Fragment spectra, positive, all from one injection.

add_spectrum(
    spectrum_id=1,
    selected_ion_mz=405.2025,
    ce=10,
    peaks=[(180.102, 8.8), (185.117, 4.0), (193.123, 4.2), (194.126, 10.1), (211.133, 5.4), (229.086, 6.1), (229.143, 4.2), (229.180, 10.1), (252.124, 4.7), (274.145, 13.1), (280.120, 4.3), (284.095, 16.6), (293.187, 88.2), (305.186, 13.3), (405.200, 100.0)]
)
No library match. Formula candidates: C21H29N2O6+ 0.34.

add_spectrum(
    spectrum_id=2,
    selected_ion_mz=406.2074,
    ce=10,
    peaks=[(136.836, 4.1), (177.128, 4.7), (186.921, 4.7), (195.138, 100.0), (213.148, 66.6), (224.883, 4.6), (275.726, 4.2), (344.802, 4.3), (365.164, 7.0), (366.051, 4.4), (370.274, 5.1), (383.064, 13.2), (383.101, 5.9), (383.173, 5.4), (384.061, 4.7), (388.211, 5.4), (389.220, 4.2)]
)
Best ion formula, uncertain: C18H32NO9+. Estimated probability 0.69.
Fragment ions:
  177.128 = C12H17O+
  195.138 = C12H19O2+
  213.148 = C12H21O3+ loss of C6H11NO6

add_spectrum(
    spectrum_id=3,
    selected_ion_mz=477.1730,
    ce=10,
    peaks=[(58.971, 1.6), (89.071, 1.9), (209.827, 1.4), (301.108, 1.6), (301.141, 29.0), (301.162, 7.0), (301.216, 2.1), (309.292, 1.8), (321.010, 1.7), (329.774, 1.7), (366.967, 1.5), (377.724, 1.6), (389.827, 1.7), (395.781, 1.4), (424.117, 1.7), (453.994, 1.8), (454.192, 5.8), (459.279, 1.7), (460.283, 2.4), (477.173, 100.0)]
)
C22H30NaO10+; most likely C22H30O10 as [M+Na]+. No structure assigned. A better scan would help confirm this. Estimated probability 0.81.
Fragment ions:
  301.108 = C17H17O5+ loss of C5H13NaO5
  301.141 = C16H22NaO4+ loss of C6H8O6
  477.173 = C22H30NaO10+ precursor

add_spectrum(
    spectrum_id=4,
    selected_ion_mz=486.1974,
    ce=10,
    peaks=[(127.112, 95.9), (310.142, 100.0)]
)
Best ion formula, uncertain: C22H32NO11+. This ion alone may not settle the call. Estimated probability 0.80.
Fragment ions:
  127.112 = C8H15O+
  310.142 = C16H22O6+•

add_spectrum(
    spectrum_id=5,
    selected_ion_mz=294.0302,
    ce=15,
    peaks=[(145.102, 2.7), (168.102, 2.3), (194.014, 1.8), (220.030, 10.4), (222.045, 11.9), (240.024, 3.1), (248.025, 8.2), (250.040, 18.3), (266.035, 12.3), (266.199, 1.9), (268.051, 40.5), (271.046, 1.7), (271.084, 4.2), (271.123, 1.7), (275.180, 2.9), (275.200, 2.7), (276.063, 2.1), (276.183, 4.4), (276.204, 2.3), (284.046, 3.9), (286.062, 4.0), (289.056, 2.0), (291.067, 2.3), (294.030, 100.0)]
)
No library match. No confident formula. Precursor loses CO to 266.035, CO2 to 250.040, CH2O2 to 248.025, C2H2O3 to 220.030.

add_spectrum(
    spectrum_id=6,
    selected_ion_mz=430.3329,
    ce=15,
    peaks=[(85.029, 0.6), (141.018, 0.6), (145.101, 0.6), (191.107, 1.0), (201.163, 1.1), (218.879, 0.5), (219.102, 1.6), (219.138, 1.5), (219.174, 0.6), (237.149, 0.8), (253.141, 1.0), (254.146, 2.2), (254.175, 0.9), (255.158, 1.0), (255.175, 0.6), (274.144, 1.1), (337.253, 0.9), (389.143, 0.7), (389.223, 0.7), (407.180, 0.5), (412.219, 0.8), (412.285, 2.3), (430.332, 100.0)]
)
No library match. No confident formula. Fragments with one fitting formula: 145.101 C11H13+, 141.018 C6H5O4+, 85.029 C4H5O2+.

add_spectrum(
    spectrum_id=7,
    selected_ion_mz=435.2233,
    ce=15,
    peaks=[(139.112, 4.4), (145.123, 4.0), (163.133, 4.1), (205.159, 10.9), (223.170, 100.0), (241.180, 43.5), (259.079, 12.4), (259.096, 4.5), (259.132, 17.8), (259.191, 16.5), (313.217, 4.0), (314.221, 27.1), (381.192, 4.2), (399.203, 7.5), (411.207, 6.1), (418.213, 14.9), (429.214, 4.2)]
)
C20H35O10+; most likely C20H34O10 as [M+H]+. No structure assigned. Estimated probability 0.84.
Fragment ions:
  139.112 = C9H15O+
  145.123 = C8H17O2+
  163.133 = C8H19O3+
  205.159 = C14H21O+
  223.170 = C14H23O2+
  241.180 = C14H25O3+ loss of C6H10O7
  259.191 = C14H27O4+ loss of C6H8O6
  381.192 = C20H29O7+ loss of 3 H2O
  399.203 = C20H31O8+ loss of 2 H2O

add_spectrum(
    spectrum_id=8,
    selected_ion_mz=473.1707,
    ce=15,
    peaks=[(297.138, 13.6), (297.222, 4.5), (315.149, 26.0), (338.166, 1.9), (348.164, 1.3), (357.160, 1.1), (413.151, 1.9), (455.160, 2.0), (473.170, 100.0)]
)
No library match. Formula candidates: C24H31ClNaO6+ 0.09. Precursor loses C6H8O6 to 297.138.

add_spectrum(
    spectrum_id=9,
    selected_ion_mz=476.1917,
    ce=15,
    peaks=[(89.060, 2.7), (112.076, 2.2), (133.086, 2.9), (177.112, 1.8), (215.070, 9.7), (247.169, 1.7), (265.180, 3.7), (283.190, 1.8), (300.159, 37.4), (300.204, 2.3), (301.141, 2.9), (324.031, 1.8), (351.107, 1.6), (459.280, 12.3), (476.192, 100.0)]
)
Best ion formula, uncertain: C24H30NO9+. Estimated probability 0.73.
Fragment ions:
  89.060 = C4H9O2+
  112.076 = C6H10NO+
  133.086 = C6H13O3+
  177.112 = C8H17O4+
  215.070 = C13H11O3+
  247.169 = C16H23O2+
  265.180 = C16H25O3+
  300.159 = C18H22NO3+ loss of C6H8O6
  351.107 = C17H19O8+ loss of C7H11NO
  476.192 = C24H30NO9+ precursor

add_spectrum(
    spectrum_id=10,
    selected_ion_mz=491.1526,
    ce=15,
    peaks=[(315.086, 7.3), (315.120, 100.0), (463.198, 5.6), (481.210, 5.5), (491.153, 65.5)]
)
C22H28NaO11+; most likely C22H28O11 as [M+Na]+. No structure assigned. Estimated probability 0.75.
Fragment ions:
  315.086 = C17H15O6+ loss of C5H13NaO5
  315.120 = C16H20NaO5+ loss of C6H8O6
  491.153 = C22H28NaO11+ precursor

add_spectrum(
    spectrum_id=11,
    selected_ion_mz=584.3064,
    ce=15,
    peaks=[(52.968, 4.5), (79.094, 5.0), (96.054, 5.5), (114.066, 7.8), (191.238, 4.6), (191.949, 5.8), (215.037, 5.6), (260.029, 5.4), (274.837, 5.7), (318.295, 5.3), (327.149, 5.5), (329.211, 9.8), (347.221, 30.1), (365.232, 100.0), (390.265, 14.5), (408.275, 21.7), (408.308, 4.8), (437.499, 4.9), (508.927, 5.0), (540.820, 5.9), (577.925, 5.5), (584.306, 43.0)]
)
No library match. No confident formula. Precursor loses C6H8O6 to 408.275. Fragments with one fitting formula: 114.066 C4H8N3O+.

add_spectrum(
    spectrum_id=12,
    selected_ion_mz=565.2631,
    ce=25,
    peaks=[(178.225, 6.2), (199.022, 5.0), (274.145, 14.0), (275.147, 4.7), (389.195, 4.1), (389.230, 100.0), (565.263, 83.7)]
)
C27H42NaO11+; most likely C27H42O11 as [M+Na]+. No structure assigned. A better scan would help confirm this. Estimated probability 0.88.
Fragment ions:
  199.022 = C6H8NaO6+
  389.195 = C22H29O6+ loss of C5H13NaO5
  389.230 = C21H34NaO5+ loss of C6H8O6
  565.263 = C27H42NaO11+ precursor
Chance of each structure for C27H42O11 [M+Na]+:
  Cortolone-3-glucuronide, CC12CC(OC3OC(C(=O)O)C(O)C(O)C3O)CCC1CCC1C2C(=O)CC2(C)C1CCC2(O)C(O)CO 23%
  CC12CCC(O)CC1CCC1C2C(O)CC2(C)C1CCC2(O)C(=O)COC1OC(C(=O)O)C(O)C(O)C1O 14%
  CC12CCC(OC3OC(C(=O)O)C(O)C(O)C3O)CC1CCC1C2C(=O)CC2(C)C1CCC2(O)C(O)CO 4%
  not listed 59%

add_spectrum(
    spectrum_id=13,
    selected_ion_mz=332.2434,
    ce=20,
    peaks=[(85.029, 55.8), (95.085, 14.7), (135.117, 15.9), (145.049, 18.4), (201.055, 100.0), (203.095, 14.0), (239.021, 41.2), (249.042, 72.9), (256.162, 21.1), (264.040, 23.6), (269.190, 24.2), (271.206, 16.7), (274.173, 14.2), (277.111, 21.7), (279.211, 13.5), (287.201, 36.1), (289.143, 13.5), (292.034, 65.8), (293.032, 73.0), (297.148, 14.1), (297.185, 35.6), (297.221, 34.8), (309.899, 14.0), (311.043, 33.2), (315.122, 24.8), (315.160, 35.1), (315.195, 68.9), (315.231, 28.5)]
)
Best ion formula, uncertain: C17H34NO5+. Some main peaks are unassigned, so the spectrum may be mixed.

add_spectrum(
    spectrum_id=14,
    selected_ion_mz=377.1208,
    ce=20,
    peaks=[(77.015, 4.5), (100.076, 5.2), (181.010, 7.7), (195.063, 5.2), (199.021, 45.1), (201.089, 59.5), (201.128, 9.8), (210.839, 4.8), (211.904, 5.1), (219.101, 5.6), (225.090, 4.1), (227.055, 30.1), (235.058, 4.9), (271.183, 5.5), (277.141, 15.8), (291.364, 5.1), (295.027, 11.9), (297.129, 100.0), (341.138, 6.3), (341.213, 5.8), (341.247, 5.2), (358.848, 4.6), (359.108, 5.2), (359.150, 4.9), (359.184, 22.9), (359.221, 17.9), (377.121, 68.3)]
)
Best ion formula, uncertain: C17H22NaO8+.

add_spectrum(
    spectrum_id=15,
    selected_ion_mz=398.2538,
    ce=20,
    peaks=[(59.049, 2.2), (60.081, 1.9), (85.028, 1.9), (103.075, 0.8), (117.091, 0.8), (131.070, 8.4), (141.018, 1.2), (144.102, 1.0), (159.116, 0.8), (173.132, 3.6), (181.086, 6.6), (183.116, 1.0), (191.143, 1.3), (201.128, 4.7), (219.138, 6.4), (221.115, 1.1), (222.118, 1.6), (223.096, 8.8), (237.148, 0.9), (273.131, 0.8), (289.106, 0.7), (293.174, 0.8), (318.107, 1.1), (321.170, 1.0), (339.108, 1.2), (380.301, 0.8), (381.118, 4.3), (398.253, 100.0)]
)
Best ion formula, uncertain: C21H36NO6+. Estimated probability 0.57.
Fragment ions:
  59.049 = C3H7O+
  60.081 = C3H10N+
  85.028 = C4H5O2+
  103.075 = C5H11O2+
  117.091 = C6H13O2+
  131.070 = C6H11O3+
  141.018 = C6H5O4+
  144.102 = C7H14NO2+
  159.116 = C12H15+
  173.132 = C13H17+
  181.086 = C10H13O3+
  191.143 = C13H19O+
  201.128 = C14H17O+ loss of C7H19NO5
  219.138 = C14H19O2+ loss of C7H17NO4
  223.096 = C12H15O4+ loss of C9H21NO2
  237.148 = C14H21O3+ loss of C7H15NO3
  321.170 = C18H25O5+ loss of C3H11NO
  398.253 = C21H36NO6+ precursor

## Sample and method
Species named by the depositors: Homo sapiens
Data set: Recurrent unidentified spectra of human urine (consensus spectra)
